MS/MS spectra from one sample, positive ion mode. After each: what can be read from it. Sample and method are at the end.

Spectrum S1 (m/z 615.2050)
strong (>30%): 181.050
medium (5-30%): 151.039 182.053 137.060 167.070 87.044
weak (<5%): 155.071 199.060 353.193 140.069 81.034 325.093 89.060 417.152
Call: C31H35O13+; most likely C31H34O13 as [M+H]+. No structure assigned. Likely class: Tannins. Elutes at 2.1 min.
Fragment ions: 87.044 C4H7O2+; 137.060 C8H9O2+; 151.039 C8H7O3+; 155.071 C8H11O3+; 167.070 C9H11O3+; 181.050 C9H9O4+; 199.060 C9H11O5+; 353.193 C26H25O+

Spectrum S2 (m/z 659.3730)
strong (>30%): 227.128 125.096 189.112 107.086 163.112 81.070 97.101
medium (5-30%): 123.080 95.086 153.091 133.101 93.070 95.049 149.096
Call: Tentative composition C32H55N2O12+. This ion alone may not settle the call. Elutes at 3.5 min.
Fragment ions: 81.070 C6H9+; 93.070 C7H9+; 95.049 C6H7O+; 95.086 C7H11+; 97.101 C7H13+; 107.086 C8H11+; 133.101 C10H13+; 149.096 C10H13O+; 153.091 C9H13O2+; 163.112 C11H15O+; 189.112 C9H17O4+; 227.128 C12H19O4+

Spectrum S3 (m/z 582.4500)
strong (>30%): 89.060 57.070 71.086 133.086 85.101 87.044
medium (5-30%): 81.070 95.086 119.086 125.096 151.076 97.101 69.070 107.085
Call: Fragments with one fitting formula: 119.086 C9H11+, 107.085 C8H11+, 97.101 C7H13+, 95.086 C7H11+, 89.060 C4H9O2+, 87.044 C4H7O2+, 85.101 C6H13+, 81.070 C6H9+, 71.086 C5H11+, 69.070 C5H9+, 57.070 C4H9+. Often a marker: 89.060 (polyethylene glycol unit); isomers are possible. Ranked ion formulas (unconfirmed): C30H65NO7P+ (score 0.15, explains 100%). Elutes at 5.1 min.

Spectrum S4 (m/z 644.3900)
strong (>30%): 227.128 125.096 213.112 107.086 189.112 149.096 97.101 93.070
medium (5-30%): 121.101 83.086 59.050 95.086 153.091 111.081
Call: Fragments with one fitting formula: 107.086 C8H11+, 97.101 C7H13+, 95.086 C7H11+, 93.070 C7H9+, 83.086 C6H11+, 59.050 C3H7O+. Elutes at 3.7 min.

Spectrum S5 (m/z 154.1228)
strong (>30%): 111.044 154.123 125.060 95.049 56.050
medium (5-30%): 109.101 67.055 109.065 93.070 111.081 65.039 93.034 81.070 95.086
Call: The ion is C9H16NO+. Elutes at 1.9 min.
Fragment ions: 56.050 C3H6N+ (C6H10O lost); 65.039 C5H5+ (C4H11NO lost); 67.055 C5H7+ (C4H9NO lost); 81.070 C6H9+ (C3H7NO lost); 93.070 C7H9+ (C2H7NO lost); 95.049 C6H7O+ (C3H9N lost); 95.086 C7H11+ (C2H5NO lost); 109.065 C7H9O+ (C2H7N lost); 109.101 C8H13+ (CH3NO lost); 111.081 C7H11O+ (C2H5N lost); 154.123 C9H16NO+ precursor
Ranked candidates for C9H17NO2 [M+H-H2O]+: 0.22 gabapentin, NCC1(CC(=O)O)CCCCC1; 0.78 not listed

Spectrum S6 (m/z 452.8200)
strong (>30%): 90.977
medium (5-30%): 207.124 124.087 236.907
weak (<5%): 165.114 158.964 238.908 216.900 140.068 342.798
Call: Reads as inorganic or metal-containing ion. Elutes at 7.8 min.

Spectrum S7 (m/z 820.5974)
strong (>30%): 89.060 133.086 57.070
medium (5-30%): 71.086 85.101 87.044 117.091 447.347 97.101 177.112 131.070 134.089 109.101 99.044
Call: C40H86NO15+; most likely C40H82O15 as [M+NH4]+. No structure assigned. Elutes at 4.5 min.
Fragment ions: 57.070 C4H9+; 71.086 C5H11+; 85.101 C6H13+; 87.044 C4H7O2+; 89.060 C4H9O2+; 97.101 C7H13+; 99.044 C5H7O2+; 109.101 C8H13+; 117.091 C6H13O2+; 131.070 C6H11O3+; 133.086 C6H13O3+; 177.112 C8H17O4+; 447.347 C28H47O4+
Ranked candidates for C40H82O15 [M+NH4]+: 0.30 CCCCCCCCCCCCOCCOCCOCCOCCOCCOCCOCCOCCOCCOCCOCCOCCOCCOCCO; 0.70 not listed

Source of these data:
Organism or sample type: Homo sapiens
Instrument: Q Exactive
Extract: ethanol-water (9:1)
Time: day 6
Material: oral cavity swab
Method: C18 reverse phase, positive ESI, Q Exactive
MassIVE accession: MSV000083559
